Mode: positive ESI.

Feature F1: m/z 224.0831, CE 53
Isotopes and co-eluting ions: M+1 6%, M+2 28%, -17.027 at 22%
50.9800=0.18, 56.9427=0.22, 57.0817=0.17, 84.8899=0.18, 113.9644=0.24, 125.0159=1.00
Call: Tentative composition C12H15ClNO+. This scan alone may not settle the call. Estimated probability 0.90. RT 10 s.
Fragment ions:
125.0159 C7H6Cl+ (C5H9NO lost)

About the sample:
Sample origin: Rattus norvegicus
Instrument: Thermo Q Exactive Orbitrap
Study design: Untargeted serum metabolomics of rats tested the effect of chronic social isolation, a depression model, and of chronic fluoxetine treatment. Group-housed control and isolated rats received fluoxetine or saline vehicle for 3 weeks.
Health: control (group housed)
Material: serum
Treatment: vehicle (saline)
Time: 3 weeks treatment
This injection: group: Control
Title: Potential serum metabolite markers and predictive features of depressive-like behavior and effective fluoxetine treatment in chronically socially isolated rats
